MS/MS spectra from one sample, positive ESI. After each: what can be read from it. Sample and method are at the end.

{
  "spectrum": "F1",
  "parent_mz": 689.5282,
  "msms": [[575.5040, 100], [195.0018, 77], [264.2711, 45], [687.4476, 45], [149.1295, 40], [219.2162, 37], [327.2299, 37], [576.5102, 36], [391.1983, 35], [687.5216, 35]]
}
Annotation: Best ion formula, uncertain: C37H74N2O7P+. A better scan would help confirm this. tR 13.8 min.

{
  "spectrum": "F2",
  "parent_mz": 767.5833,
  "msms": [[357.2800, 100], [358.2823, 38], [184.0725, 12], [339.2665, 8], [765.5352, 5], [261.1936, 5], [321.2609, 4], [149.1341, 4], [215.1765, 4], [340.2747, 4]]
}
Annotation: Best ion formula, uncertain: C48H79O7+. A better scan would help confirm this. tR 13.9 min.

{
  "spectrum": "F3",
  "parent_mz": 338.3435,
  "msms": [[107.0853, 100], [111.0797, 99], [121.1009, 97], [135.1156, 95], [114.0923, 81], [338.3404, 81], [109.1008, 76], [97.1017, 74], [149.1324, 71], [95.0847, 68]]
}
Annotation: C22H44NO+; most likely C22H43NO as [M+H]+. No structure assigned. (p = 0.95). tR 13.9 min.
Peak formulas, by exact mass: 338.3404: C22H44NO+ precursor | 149.1324: C11H17+ | 135.1156: C10H15+ | 121.1009: C9H13+ | 111.0797: C7H11O+ | 109.1008: C8H13+ | 107.0853: C8H11+ | 97.1017: C7H13+ | 95.0847: C7H11+

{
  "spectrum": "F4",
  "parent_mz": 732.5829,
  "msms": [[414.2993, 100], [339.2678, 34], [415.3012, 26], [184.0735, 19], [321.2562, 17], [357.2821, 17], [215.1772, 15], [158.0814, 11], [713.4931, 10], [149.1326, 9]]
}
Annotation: C44H78NO7+; most likely C44H77NO7 as [M+H]+. No structure assigned. A better scan would help confirm this. (p = 0.81). tR 14.1 min.
Chance of each structure for C44H77NO7 [M+H]+: CCCCCCC(O)CCCCCCCCCCC(=O)OC1CCC2(C)C(CCC3C2CC(O)C2(C)C(C(C)CCC(=O)NCC(=O)O)CCC32)C1 (in silico) (13%) | not listed (87%)
Peak formulas, by exact mass: 414.2993: C26H40NO3+ | 339.2678: C24H35O+ | 321.2562: C24H33+ | 184.0735: C9H12O4+• | 158.0814: C7H12NO3+ | 149.1326: C11H17+

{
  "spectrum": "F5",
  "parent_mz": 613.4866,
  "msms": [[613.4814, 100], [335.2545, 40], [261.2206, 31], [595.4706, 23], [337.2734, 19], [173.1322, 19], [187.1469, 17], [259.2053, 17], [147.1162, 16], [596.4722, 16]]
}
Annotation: Composition C39H65O5+; not identified further. Likely class: Glycerolipids. (p = 1.00). tR 14.2 min.
Peak formulas, by exact mass: 613.4814: C39H65O5+ precursor | 595.4706: C39H63O4+ (loss of H2O) | 337.2734: C21H37O3+ | 261.2206: C18H29O+ | 259.2053: C18H27O+ | 187.1469: C14H19+ | 173.1322: C13H17+ | 147.1162: C11H15+

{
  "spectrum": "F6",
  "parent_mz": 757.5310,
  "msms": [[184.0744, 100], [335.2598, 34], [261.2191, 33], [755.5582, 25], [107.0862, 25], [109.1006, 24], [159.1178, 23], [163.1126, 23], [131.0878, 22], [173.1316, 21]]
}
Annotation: Low-mass fragments fit 173.1316 C13H17+, 109.1006 C8H13+. tR 14.3 min.

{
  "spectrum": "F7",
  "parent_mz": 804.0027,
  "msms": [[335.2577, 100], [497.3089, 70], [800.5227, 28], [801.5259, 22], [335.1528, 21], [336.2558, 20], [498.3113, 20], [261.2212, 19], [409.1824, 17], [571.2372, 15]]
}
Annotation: Not annotated. tR 14.3 min.

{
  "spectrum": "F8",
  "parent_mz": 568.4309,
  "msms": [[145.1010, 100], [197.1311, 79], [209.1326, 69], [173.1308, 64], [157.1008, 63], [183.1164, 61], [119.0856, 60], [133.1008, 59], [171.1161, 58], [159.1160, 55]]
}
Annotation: Low-mass fragments fit 171.1161 C13H15+, 159.1160 C12H15+, 157.1008 C12H13+, 145.1010 C11H13+, 133.1008 C10H13+, 119.0856 C9H11+. tR 14.4 min.

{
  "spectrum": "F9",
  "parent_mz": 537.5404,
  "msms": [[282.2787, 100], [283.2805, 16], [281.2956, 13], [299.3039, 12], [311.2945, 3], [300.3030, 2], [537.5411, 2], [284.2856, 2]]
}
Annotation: [M+H]+ of C34H68N2O2; a weak lead is N-[2-(hexadecanoylamino)ethyl]hexadecanamide, CCCCCCCCCCCCCCCC(=O)NCCNC(=O)CCCCCCCCCCCCCCC or something close to it. (p = 0.51). tR 14.5 min.
Chance of each structure for C34H68N2O2 [M+H]+: N-[2-(hexadecanoylamino)ethyl]hexadecanamide, CCCCCCCCCCCCCCCC(=O)NCCNC(=O)CCCCCCCCCCCCCCC (40%) | not listed (60%)
Peak formulas, by exact mass: 299.3039: C18H39N2O+ | 282.2787: C18H36NO+ | 281.2956: C18H37N2+

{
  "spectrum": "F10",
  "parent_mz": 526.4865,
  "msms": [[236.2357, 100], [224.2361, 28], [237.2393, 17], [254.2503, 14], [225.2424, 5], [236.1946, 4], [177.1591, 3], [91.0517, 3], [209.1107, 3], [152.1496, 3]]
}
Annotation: Best ion formula, uncertain: C32H64NO4+. A better scan would help confirm this. (p = 0.80). tR 14.7 min.
Peak formulas, by exact mass: 236.2357: C16H30N+ | 224.2361: C15H30N+

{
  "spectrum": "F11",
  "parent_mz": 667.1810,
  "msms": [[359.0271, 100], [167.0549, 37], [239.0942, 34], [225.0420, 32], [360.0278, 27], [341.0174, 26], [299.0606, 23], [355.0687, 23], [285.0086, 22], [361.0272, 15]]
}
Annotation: Reads as siloxane background ion. (p = 0.95). tR 14.7 min.

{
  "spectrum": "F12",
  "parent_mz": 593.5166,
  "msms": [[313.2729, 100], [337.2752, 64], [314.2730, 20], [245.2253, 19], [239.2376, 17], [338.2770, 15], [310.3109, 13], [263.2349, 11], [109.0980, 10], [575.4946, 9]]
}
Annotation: Best ion formula, uncertain: C37H69O5+. A better scan would help confirm this. tR 14.8 min.

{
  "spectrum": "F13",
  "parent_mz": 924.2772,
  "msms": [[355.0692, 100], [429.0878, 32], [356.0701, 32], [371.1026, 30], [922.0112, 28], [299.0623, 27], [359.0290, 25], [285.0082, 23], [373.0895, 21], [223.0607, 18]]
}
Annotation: Reads as siloxane background ion. (p = 0.95). tR 14.8 min.

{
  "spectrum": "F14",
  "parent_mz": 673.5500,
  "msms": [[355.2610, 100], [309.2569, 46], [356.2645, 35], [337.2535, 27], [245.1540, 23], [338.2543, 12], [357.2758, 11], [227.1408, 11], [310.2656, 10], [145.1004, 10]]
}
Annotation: Low-mass fragments fit 145.1004 C11H13+. tR 14.9 min.

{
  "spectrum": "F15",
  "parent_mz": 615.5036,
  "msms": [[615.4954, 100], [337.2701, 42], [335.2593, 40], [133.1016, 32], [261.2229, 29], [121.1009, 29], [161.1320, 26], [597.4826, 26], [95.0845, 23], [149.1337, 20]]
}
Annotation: Composition C39H67O5+; not identified further. A better scan would help confirm this. tR 14.9 min.

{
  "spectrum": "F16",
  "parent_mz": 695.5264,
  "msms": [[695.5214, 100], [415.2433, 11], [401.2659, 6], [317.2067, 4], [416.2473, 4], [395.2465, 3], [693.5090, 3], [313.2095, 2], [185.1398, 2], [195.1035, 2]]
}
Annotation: C42H72NaO6+; most likely C42H72O6 as [M+Na]+. No structure assigned. Another ion of the same compound would help confirm this. (p = 0.90). tR 14.9 min.
Peak formulas, by exact mass: 695.5214: C42H72NaO6+ precursor | 415.2433: C23H36NaO5+ | 401.2659: C23H38NaO4+ | 317.2067: C18H30NaO3+

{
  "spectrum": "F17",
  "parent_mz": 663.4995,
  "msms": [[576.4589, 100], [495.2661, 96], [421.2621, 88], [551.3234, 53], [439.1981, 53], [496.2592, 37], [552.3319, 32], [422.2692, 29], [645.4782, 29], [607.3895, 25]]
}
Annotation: [M+Na]+ of C36H68N2O7; a weak lead is Topostin D (D640), CCCCCCCCCCCCCC(CC(=O)NCC(=O)NC(CO)C(=O)O)OC(=O)CCCCCCCCCCCC(C)C or something close to it. tR 14.9 min.

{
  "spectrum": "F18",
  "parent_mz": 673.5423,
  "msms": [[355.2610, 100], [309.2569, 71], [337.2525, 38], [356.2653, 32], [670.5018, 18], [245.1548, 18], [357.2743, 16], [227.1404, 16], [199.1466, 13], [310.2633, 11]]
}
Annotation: Best ion formula, uncertain: C42H73O6+. The call may need more than this one scan. (p = 0.58). tR 14.9 min.
Peak formulas, by exact mass: 355.2610: C24H35O2+ | 337.2525: C24H33O+ | 309.2569: C23H33+

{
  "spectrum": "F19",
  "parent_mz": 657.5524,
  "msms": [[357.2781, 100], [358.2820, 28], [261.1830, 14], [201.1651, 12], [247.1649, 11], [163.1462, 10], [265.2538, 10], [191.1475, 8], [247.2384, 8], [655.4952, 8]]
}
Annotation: C42H73O5+; most likely C42H72O5 as [M+H]+. No structure assigned. A better scan would help confirm this. (p = 0.71). tR 14.9 min.
Chance of each structure for C42H72O5 [M+H]+: CCCCCCCCC=CCCCCCCCC(=O)OC1CCC2(C)C(CCC3C2CC(O)C2(C)C(C(C)CCC(=O)O)CCC32)C1 (13%) | CCCCCCCCC=CCCCCCCCC(=O)OC1CCC2(C)C(C1)CC(O)C1C2CCC2(C)C(C(C)CCC(=O)O)CCC12 (in silico) (9%) | CCCCCCCCC=CCCCCCCCC(=O)OC1CC2CC(O)CCC2(C)C2CCC3(C)C(C(C)CCC(=O)O)CCC3C12 (4%) | not listed (74%)
Peak formulas, by exact mass: 357.2781: C24H37O2+

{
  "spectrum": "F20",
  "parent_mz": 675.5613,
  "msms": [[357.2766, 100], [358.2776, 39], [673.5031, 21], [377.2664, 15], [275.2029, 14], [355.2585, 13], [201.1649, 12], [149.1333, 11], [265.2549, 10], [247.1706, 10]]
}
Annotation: Best ion formula, uncertain: C42H75O6+. A better scan would help confirm this. tR 15.0 min.

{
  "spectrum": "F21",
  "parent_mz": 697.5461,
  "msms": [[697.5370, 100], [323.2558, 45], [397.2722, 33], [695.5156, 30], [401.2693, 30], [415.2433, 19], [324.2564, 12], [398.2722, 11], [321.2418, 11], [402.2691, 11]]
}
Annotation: Best ion formula, uncertain: C42H74NaO6+. A better scan would help confirm this. (p = 0.71). tR 15.0 min.
Chance of each structure for C42H74O6 [M+Na]+: CCCCCCC(O)CCCCCCCCCCC(=O)OC1CCC2(C)C(CCC3C2CC(O)C2(C)C(C(C)CCC(=O)O)CCC32)C1 (in silico) (9%) | CCCCCCC(O)CCCCCCCCCCC(=O)OC1CCC2(C)C(C1)CC(O)C1C2CCC2(C)C(C(C)CCC(=O)O)CCC12 (in silico) (3%) | not listed (88%)
Peak formulas, by exact mass: 697.5370: C42H74NaO6+ precursor | 415.2433: C23H36NaO5+ | 401.2693: C25H37O4+ | 397.2722: C24H38NaO3+ | 323.2558: C18H36NaO3+ | 321.2418: C20H33O3+

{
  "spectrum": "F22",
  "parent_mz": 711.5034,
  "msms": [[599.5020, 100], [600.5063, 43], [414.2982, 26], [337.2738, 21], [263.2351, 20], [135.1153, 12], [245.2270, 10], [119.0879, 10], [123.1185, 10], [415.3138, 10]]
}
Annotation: [M+H]+ of C40H71O8P; a weak lead is CCC=CCC=CCC=CCC=CCCCCCCC(=O)OC(COC(=O)CCCCCCCCCCCCCCC)COP(=O)(O)OC or something close to it. Another ion of the same compound would help confirm this. (p = 0.54). tR 15.0 min.
Peak formulas, by exact mass: 599.5020: C39H67O4+ | 337.2738: C21H37O3+

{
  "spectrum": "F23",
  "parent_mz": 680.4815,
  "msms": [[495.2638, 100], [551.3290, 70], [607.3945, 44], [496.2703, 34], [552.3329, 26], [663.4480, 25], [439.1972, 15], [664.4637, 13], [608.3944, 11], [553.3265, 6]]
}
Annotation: Likely Tris(2,4-di-tert-butylphenyl)phosphate, CC(C)(C)c1ccc(OP(=O)(Oc2ccc(C(C)(C)C)cc2C(C)(C)C)Oc2ccc(C(C)(C)C)cc2C(C)(C)C)c(C(C)(C)C)c1 (C42H63O4P, [M+NH4]+). Likely class: Organic phosphoric acids and derivatives. (p = 0.80). tR 15.2 min.
Chance of each structure for C42H63O4P [M+NH4]+: Tris(2,4-di-tert-butylphenyl)phosphate, CC(C)(C)c1ccc(OP(=O)(Oc2ccc(C(C)(C)C)cc2C(C)(C)C)Oc2ccc(C(C)(C)C)cc2C(C)(C)C)c(C(C)(C)C)c1 (80%) | not listed (20%)
Peak formulas, by exact mass: 551.3290: C34H48O4P+ | 495.2638: C30H40O4P+

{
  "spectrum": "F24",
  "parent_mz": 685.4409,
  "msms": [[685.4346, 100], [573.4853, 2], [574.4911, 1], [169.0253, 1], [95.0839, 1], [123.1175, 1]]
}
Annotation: Composition C42H63NaO4P+; not identified further. Another ion of the same compound would help confirm this. tR 15.2 min.

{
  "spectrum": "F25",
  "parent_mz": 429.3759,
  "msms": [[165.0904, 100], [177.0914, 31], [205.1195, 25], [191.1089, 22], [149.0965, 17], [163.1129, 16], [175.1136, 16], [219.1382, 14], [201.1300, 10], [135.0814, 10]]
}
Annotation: Composition C29H49O2+; not identified further. A better scan would help confirm this. (p = 0.95). tR 15.3 min.
Chance of each structure for C29H48O2 [M+H]+: Cc1c(C)c2c(c(C)c1O)CCC(C)(C=CCC(C)CCCC(C)CCCC(C)C)O2 (30%) | C=C(C)C(CCC(C)CCCC(C)C)CCC1(C)CCc2c(C)c(O)c(C)c(C)c2O1 (4%) | CC(=CCC1=C(C)C(=O)C(C)=C(C)C1=O)CCCC(C)CCCC(C)CCCC(C)C (4%) | not listed (62%)
Peak formulas, by exact mass: 219.1382: C14H19O2+ | 177.0914: C11H13O2+ | 165.0904: C10H13O2+ | 149.0965: C10H13O+

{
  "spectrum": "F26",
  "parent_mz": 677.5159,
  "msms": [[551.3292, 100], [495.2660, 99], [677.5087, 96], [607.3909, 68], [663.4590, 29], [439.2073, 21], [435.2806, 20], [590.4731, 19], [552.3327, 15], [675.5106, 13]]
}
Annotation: Best ion formula, uncertain: C37H70N2NaO7+. Another ion of the same compound would help confirm this. Some main peaks are unassigned, so the spectrum may be mixed. tR 15.3 min.

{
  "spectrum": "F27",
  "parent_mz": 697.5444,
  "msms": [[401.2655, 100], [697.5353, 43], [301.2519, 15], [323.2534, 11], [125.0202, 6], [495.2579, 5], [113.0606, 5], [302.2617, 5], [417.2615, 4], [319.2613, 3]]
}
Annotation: C42H74NaO6+; most likely C42H74O6 as [M+Na]+. No structure assigned. Another ion of the same compound would help confirm this. (p = 0.78). tR 15.4 min.
Peak formulas, by exact mass: 401.2655: C23H38NaO4+ | 301.2519: C21H33O+ | 125.0202: C4H6NaO3+

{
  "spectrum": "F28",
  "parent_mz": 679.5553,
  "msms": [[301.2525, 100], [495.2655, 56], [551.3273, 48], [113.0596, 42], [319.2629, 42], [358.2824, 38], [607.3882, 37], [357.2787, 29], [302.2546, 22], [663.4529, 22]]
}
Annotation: Low-mass fragments fit 113.0596 C6H9O2+. tR 15.4 min.

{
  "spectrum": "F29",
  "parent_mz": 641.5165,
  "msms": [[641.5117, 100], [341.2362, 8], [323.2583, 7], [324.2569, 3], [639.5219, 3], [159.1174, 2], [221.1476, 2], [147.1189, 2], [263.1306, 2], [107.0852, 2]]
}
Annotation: Low-mass fragments fit 107.0852 C8H11+. tR 15.4 min.

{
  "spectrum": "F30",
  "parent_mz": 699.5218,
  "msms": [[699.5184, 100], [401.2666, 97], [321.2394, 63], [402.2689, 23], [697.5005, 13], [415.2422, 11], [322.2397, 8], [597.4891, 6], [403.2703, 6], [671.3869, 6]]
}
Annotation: Best ion formula, uncertain: C41H72NaO7+. A better scan would help confirm this. (p = 0.77). tR 15.5 min.
Peak formulas, by exact mass: 699.5184: C41H72NaO7+ precursor | 597.4891: C39H65O4+ | 321.2394: C18H34NaO3+

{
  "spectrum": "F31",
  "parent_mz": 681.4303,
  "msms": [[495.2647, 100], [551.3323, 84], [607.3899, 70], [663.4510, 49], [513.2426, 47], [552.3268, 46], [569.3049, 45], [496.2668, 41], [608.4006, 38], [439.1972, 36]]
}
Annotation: No annotation. tR 15.5 min.

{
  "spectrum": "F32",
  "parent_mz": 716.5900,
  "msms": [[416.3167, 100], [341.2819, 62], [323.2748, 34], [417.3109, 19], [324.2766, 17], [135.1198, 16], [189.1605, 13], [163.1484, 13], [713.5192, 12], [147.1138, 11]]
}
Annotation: C44H78NO6+; most likely C44H77NO6 as [M+H]+. No structure assigned. A better scan would help confirm this. (p = 0.78). tR 15.5 min.
Chance of each structure for C44H77NO6 [M+H]+: CCCCCCC(O)CCCCCCCCCCC(=O)OC1CCC2(C)C(CCC3C2CCC2(C)C(C(C)CCC(=O)NCC(=O)O)CCC32)C1 (in silico) (12%) | not listed (88%)
Peak formulas, by exact mass: 416.3167: C26H42NO3+ | 341.2819: C24H37O+ | 163.1484: C12H19+

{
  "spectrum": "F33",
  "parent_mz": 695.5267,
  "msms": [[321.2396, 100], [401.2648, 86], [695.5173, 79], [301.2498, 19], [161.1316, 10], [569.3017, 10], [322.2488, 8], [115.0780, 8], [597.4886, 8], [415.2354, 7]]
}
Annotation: Best ion formula, uncertain: C42H72NaO6+. (p = 0.58). tR 15.5 min.
Peak formulas, by exact mass: 695.5173: C42H72NaO6+ precursor | 597.4886: C39H65O4+ (loss of C3H7NaO2) | 401.2648: C23H38NaO4+ | 321.2396: C18H34NaO3+ | 301.2498: C19H34NaO+ | 161.1316: C12H17+

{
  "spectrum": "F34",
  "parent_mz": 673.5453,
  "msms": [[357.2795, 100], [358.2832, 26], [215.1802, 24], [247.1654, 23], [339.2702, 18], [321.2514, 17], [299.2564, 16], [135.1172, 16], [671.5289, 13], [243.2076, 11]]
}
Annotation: Composition C42H73O6+; not identified further. A better scan would help confirm this. tR 15.5 min.

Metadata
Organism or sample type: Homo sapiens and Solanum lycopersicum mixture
MS platform: maXis
This injection: serum percent: 0; extract: 70/30 methanol/water, SPE Oasis HLB; material: mixture of human serum (NIST SRM 1950), human fecal extracts and tomato seedling extract
Study: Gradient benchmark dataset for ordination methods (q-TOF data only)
